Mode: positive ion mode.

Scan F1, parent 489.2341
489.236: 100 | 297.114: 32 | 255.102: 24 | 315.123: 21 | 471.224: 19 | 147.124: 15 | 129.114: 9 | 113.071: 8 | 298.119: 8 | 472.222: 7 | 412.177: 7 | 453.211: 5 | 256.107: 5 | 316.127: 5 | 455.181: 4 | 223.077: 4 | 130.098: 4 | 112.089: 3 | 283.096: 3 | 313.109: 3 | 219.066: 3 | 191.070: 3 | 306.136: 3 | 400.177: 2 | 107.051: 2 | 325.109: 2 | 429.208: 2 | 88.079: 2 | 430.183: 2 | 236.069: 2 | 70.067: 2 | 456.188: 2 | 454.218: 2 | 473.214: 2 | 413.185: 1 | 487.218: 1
Losses from the precursor: H2O to 471.224. Fragments with one fitting formula: 147.124 C5H15N4O+, 130.098 C5H12N3O+, 129.114 C5H13N4+, 113.071 C5H9N2O+. Formula: undetermined. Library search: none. Elutes at 194 s.

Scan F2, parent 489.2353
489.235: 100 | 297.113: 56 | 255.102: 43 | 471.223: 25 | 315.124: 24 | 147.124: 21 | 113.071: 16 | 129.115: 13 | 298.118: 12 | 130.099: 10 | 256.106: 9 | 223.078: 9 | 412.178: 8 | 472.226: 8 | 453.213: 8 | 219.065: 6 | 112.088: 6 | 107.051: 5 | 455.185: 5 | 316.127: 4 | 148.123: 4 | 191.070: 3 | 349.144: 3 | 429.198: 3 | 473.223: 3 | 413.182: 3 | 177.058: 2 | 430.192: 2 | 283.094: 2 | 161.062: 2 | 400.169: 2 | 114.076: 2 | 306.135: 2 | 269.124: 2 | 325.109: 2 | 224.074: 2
Losses from the precursor: 2 H2O to 453.213. Fragments with one fitting formula: 147.124 C5H15N4O+, 113.071 C5H9N2O+. Candidate ion formulas, none certain: C24H33N4O7+, score 0.28. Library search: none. Elutes at 197 s.

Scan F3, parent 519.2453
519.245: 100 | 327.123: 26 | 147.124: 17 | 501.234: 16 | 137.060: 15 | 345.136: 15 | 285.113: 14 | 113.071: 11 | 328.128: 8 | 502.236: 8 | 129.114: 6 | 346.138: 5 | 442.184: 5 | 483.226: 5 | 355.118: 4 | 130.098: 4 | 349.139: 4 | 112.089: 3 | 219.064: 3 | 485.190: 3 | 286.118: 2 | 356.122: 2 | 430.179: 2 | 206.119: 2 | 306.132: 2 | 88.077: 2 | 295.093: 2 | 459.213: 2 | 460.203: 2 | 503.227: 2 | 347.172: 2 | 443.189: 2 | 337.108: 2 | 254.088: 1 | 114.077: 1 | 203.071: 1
Losses from the precursor: H2O to 501.234, 2 H2O to 483.226. Fragments with one fitting formula: 147.124 C5H15N4O+, 130.098 C5H12N3O+, 113.071 C5H9N2O+, 88.077 C4H10NO+. Formula: undetermined. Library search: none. Elutes at 199 s.

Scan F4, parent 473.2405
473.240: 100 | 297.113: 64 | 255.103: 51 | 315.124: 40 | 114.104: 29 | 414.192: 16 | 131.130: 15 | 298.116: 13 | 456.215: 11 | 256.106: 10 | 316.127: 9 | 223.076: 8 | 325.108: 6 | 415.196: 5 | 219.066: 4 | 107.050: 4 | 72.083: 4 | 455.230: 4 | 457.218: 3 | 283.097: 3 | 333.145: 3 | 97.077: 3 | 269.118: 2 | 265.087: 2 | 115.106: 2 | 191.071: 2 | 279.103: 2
Losses from the precursor: NH3 to 456.215. Candidate ion formulas, none certain: C24H33N4O6+, score 0.75. Top candidate: [M+H]+ of C24H32N4O6. If C24H33N4O6+: fragments: 456.215 C24H30N3O6+, 455.230 C24H31N4O5+, 414.192 C23H28NO6+, 333.145 C17H21N2O5+, 325.108 C19H17O5+, 315.124 C18H19O5+, 297.113 C18H17O4+, 283.097 C17H15O4+, 255.103 C16H15O3+, 223.076 C15H11O2+, 219.066 C12H11O4+, 131.130 C5H15N4+, 114.104 C5H12N3+, 107.050 C7H7O+. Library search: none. Elutes at 202 s.

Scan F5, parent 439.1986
225.092: 100 [C15H13O2+] | 265.087: 57 [C17H13O3+] | 439.198: 56 [C23H27N4O5+ (precursor)] | 285.113: 49 [C17H17O4+] | 267.102: 47 | 114.104: 46 [C5H12N3+] | 157.110: 39 [C6H13N4O+] | 98.062: 26 [C5H8NO+] | 131.131: 21 | 291.066: 19 [C18H11O4+] | 384.183: 17 [C22H26NO5+] | 283.098: 13 [C17H15O4+] | 253.088: 12 [C16H13O3+] | 266.090: 12 | 115.087: 12 [C5H11N2O+] | 107.051: 12 | 425.216: 10 | 237.093: 10 [C16H13O2+] | 260.131: 9 | 247.076: 9 [C17H11O2+] | 97.077: 8 [C5H9N2+] | 226.094: 8 | 263.070: 7 | 426.204: 7 | 176.107: 7 [C11H14NO+] | 295.099: 7 [C18H15O4+] | 140.083: 6 [C6H10N3O+] | 319.178: 6 [C16H23N4O3+] | 72.083: 6 | 408.195: 6 | 171.044: 5 | 189.056: 5 [C11H9O3+] | 239.106: 5 | 281.082: 5 [C17H13O4+] | 207.081: 4 [C15H11O+] | 278.139: 4 [C15H20NO4+]
Ion formula probably C23H27N4O5+. Estimated probability 0.67. Elutes at 205 s.
Possible structures for C23H26N4O5 [M+H]+ (probability): NC(N)=NCCCCNC(=O)C1c2cc(C=CC(=O)O)ccc2OC1c1ccc(O)cc1: 0.18 | NC(N)=NCCCCNC(=O)C=Cc1ccc2c(c1)C(C(=O)O)C(c1ccc(O)cc1)O2: 0.06 | other: 0.76

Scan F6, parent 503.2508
503.251: 100 [C25H35N4O7+ (precursor)] | 327.124: 51 [C19H19O5+] | 345.134: 35 [C19H21O6+] | 285.113: 31 [C17H17O4+] | 114.104: 27 [C5H12N3+] | 137.061: 19 [C8H9O2+] | 131.130: 15 [C5H15N4+] | 355.119: 13 [C20H19O6+] | 444.203: 13 [C24H30NO7+] | 328.127: 12 | 486.224: 9 [C25H32N3O7+] | 346.138: 8 | 219.066: 7 [C12H11O4+] | 286.117: 6 | 253.086: 5 [C16H13O3+] | 309.112: 4 | 445.206: 4 | 485.240: 3 [C25H33N4O6+] | 72.083: 3 | 203.072: 3 [C12H11O3+] | 356.121: 3 | 487.230: 3 | 308.149: 3 [C11H22N3O7+] | 161.060: 3 [C10H9O2+] | 295.097: 2 [C18H15O4+] | 191.071: 2 [C11H11O3+] | 115.106: 2 | 333.145: 2 | 221.082: 2 | 313.106: 2 | 97.077: 2 | 138.063: 2 | 350.174: 2 | 132.132: 2 | 349.189: 2 | 337.108: 2
C25H35N4O7+; most likely C25H34N4O7 as [M+H]+. No structure assigned. Estimated probability 0.74. Elutes at 206 s.

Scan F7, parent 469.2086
297.113: 100 [C18H17O4+] | 255.103: 99 [C16H15O3+] | 295.097: 98 [C18H15O4+] | 315.124: 85 [C18H19O5+] | 114.104: 71 [C5H12N3+] | 469.210: 68 [C24H29N4O6+ (precursor)] | 131.130: 47 [C5H15N4+] | 414.191: 45 [C23H28NO6+] | 157.109: 41 [C6H13N4O+] | 137.060: 25 [C8H9O2+] | 456.212: 23 | 313.107: 22 | 267.104: 22 [C17H15O3+] | 325.108: 17 [C19H17O5+] | 115.088: 16 [C5H11N2O+] | 98.063: 16 | 455.232: 15 | 321.077: 14 [C19H13O5+] | 283.098: 12 [C17H15O4+] | 107.051: 12 [C7H7O+] | 296.103: 10 | 277.085: 9 [C13H13N2O5+] | 323.092: 9 [C19H15O5+] | 217.050: 9 [C12H9O4+] | 451.206: 9 | 223.081: 9 | 219.068: 9 [C13H7N4+] | 256.108: 8 | 72.083: 8 | 314.107: 8 | 263.071: 8 | 316.133: 7 | 415.195: 7 | 269.113: 7 [C12H17N2O5+] | 293.082: 7 [C18H13O4+] | 97.079: 7
C24H29N4O6+; most likely C24H28N4O6 as [M+H]+. No structure assigned. A better scan would help confirm this. Estimated probability 0.77. Elutes at 207 s.

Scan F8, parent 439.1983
225.092: 100 [C15H13O2+] | 114.104: 48 | 267.101: 39 | 285.112: 39 [C15H15N3O3+•] | 265.087: 38 [C17H13O3+] | 131.128: 30 | 384.181: 21 | 157.109: 19 [C6H13N4O+] | 439.201: 19 [C23H27N4O5+ (precursor)] | 253.087: 13 [C16H13O3+] | 425.218: 11 | 291.066: 11 [C18H11O4+] | 98.061: 11 [C5H8NO+] | 107.051: 9 | 426.200: 9 | 295.097: 8 [C18H15O4+] | 319.175: 7 | 189.055: 7 [C11H9O3+] | 283.095: 7 | 260.129: 7 [C15H18NO3+] | 147.046: 6 | 303.134: 6 [C16H19N2O4+] | 97.079: 6 | 226.092: 6 | 247.075: 5 | 72.082: 5 [C4H10N+] | 366.179: 5 | 239.107: 4 | 422.153: 4 | 263.072: 4 | 277.153: 4 | 131.049: 4 | 383.193: 4 | 266.094: 3 | 116.070: 3 | 115.088: 3
Ion formula probably C23H27N4O5+. Estimated probability 0.67. Elutes at 207 s.
Possible structures for C23H26N4O5 [M+H]+ (probability): NC(N)=NCCCCNC(=O)C1c2cc(C=CC(=O)O)ccc2OC1c1ccc(O)cc1: 0.18 | NC(N)=NCCCCNC(=O)C=Cc1ccc2c(c1)C(C(=O)O)C(c1ccc(O)cc1)O2: 0.06 | other: 0.76

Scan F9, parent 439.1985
265.087: 100 [C17H13O3+] | 439.198: 64 [C23H27N4O5+ (precursor)] | 225.091: 49 [C15H13O2+] | 107.050: 34 [C7H7O+] | 157.110: 34 [C6H13N4O+] | 291.065: 32 [C16H9N3O3+•] | 283.098: 31 [C17H15O4+] | 293.082: 30 [C18H13O4+] | 114.104: 29 [C5H12N3+] | 98.062: 25 | 131.131: 21 | 266.090: 19 | 285.112: 18 [C15H15N3O3+•] | 187.039: 16 | 237.091: 15 | 247.075: 13 | 421.188: 12 [C23H25N4O4+] | 267.102: 11 [C17H15O3+] | 292.070: 10 | 171.046: 9 | 239.108: 9 [C16H15O2+] | 253.083: 9 [C11H13N2O5+] | 97.078: 8 [C5H9N2+] | 263.070: 8 | 294.086: 7 | 258.113: 6 [C15H16NO3+] | 281.081: 6 | 384.180: 6 | 406.178: 6 | 423.202: 6 | 382.168: 6 [C22H24NO5+] | 115.087: 5 [C5H11N2O+] | 219.081: 5 [C16H11O+] | 72.083: 5 | 284.096: 5 | 176.111: 5
[M+H]+ of C23H26N4O5; a weak lead is NC(N)=NCCCCNC(=O)C1c2cc(C=CC(=O)O)ccc2OC1c1ccc(O)cc1 or something close to it. Estimated probability 0.50. Elutes at 210 s.
Possible structures for C23H26N4O5 [M+H]+ (probability): NC(N)=NCCCCNC(=O)C1c2cc(C=CC(=O)O)ccc2OC1c1ccc(O)cc1: 0.38 | NC(N)=NCCCCNC(=O)C=Cc1ccc2c(c1)C(C(=O)O)C(c1ccc(O)cc1)O2: 0.07 | N=C(N)NCCCCNC(=O)C1C(=Cc2ccc(O)cc2)C(=O)OC1c1ccc(O)cc1 (in silico): 0.03 | other: 0.52

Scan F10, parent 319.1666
148.077: 100 [C9H10NO+] | 166.087: 72 [C9H12NO2+] | 194.083: 62 [C10H12NO3+] | 134.061: 24 [C8H8NO+] | 176.071: 18 [C10H10NO2+] | 106.067: 17 | 149.082: 14 | 195.085: 13 | 167.092: 9 | 136.075: 8 | 124.077: 7 [C7H10NO+] | 259.145: 6 [C15H19N2O2+] | 135.067: 6 | 150.088: 4 | 107.073: 4 | 120.082: 3 | 177.080: 3
C17H23N2O4+; most likely C17H22N2O4 as [M+H]+. No structure assigned. Estimated probability 0.88. Elutes at 226 s.

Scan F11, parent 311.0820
156.078: 100 [C6H10N3O2+] | 156.012: 35 [C6H6NO2S+] | 108.045: 35 [C6H6NO+] | 311.080: 23 [C12H15N4O4S+ (precursor)] | 245.104: 13 [C12H13N4O2+] | 218.024: 10 [C6H8N3O4S+] | 154.062: 9 [C6H8N3O2+] | 155.070: 9 [C8H11O3+] | 157.082: 7 | 92.051: 6 | 173.060: 6 | 157.049: 5 | 230.080: 5 | 141.054: 4 | 157.017: 4
[M+H]+ of C12H14N4O4S, probably Sulfadimethoxine, COc1cc(NS(=O)(=O)c2ccc(N)cc2)nc(OC)n1. Class: Benzene and substituted derivatives. Estimated probability 0.79. Elutes at 229 s.
Possible structures for C12H14N4O4S [M+H]+ (probability): Sulfadimethoxine, COc1cc(NS(=O)(=O)c2ccc(N)cc2)nc(OC)n1: 0.79 | sulphamoprine, COc1cc(OC)nc(NS(=O)(=O)c2ccc(N)cc2)n1: 0.09 | Sulfadoxine, COc1ncnc(NS(=O)(=O)c2ccc(N)cc2)c1OC: 0.05 | other: 0.07

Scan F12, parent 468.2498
344.174: 100 [C19H24N2O4+•] | 285.161: 21 [C17H21N2O2+] | 345.177: 19 | 343.166: 17 [C19H23N2O4+] | 466.288: 14 | 468.251: 14 [C26H34N3O5+ (precursor)] | 447.096: 10 | 346.179: 5 | 420.288: 5 | 271.144: 5 [C16H19N2O2+] | 110.073: 4 [C5H8N3+] | 156.077: 4 [C6H10N3O2+] | 429.089: 4 | 283.145: 4
Ion formula probably C26H34N3O5+. A better scan would help confirm this. Estimated probability 0.74. Elutes at 230 s.

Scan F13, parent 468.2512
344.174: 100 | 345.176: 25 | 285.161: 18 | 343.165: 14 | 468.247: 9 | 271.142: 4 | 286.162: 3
Candidate ion formulas, none certain: C26H34N3O5+, score 0.50. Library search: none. Elutes at 232 s.

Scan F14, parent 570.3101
510.291: 100 [C27H44NO6S+] | 412.323: 88 [C27H42NO2+] | 570.309: 83 [C29H48NO8S+ (precursor)] | 353.178: 69 [C19H29O4S+] | 394.312: 52 [C27H40NO+] | 511.293: 40 | 430.332: 35 [C27H44NO3+] | 413.326: 33 | 255.212: 33 [C19H27+] | 492.278: 29 | 463.250: 29 | 472.341: 24 | 454.334: 19 [C26H46O6+•] | 161.133: 19 [C12H17+] | 395.310: 17 | 552.298: 17 | 354.176: 14 [C18H28NO4S+] | 365.284: 12 [C26H37O+] | 464.256: 12 | 161.096: 11 | 473.346: 10 | 165.091: 10 [C10H13O2+] | 493.280: 10 | 490.358: 10 [C29H48NO5+] | 178.123: 9 [C11H16NO+] | 431.339: 8 | 512.290: 8 | 414.330: 7 | 121.065: 6 [C8H9O+] | 383.295: 6 [C26H39O2+] | 273.218: 6 | 256.214: 6 | 179.109: 6 [C11H15O2+] | 465.258: 6 | 481.267: 5 | 494.279: 5
C29H48NO8S+; most likely C29H47NO8S as [M+H]+. No structure assigned. Class: Steroids and steroid derivatives. Estimated probability 0.90. Elutes at 254 s.

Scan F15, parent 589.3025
464.219: 100 [C26H30N3O5+] | 465.225: 92 | 466.230: 35 | 589.302: 26 [C33H41N4O6+ (precursor)] | 421.238: 25 | 348.209: 23 [C22H26N3O+] | 406.213: 19 [C24H28N3O3+] | 392.197: 14 [C23H26N3O3+] | 346.192: 13 [C22H24N3O+] | 447.217: 8 [C28H31O5+] | 333.186: 7 [C23H25O2+] | 349.212: 7 | 467.237: 7 [C30H31N2O3+] | 422.241: 7 | 405.208: 6 [C26H29O4+] | 407.217: 5 | 301.155: 5 [C17H21N2O3+] | 393.204: 4 [C20H29N2O6+] | 299.140: 4 [C17H19N2O3+] | 347.197: 4
C33H41N4O6+; most likely C33H40N4O6 as [M+H]+. No structure assigned. Class: Tetrapyrroles and derivatives. Estimated probability 0.87. Elutes at 278 s.
Possible structures for C33H40N4O6 [M+H]+ (probability): CC=C1C(=CC2=NC(=Cc3[nH]c(CC4NC(=O)C(CC)=C4C)c(C)c3CCC(=O)O)C(CCC(=O)O)=C2C)NC(=O)C1C (in silico): 0.13 | other: 0.87

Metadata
Sample origin: Homo sapiens
MS platform: impact
Run details: material: feces; clinical group: ulcerative colitis; treatment: surgery (ileocolonic resection or colectomy)
Title: SEED Grants - IBD Fecal
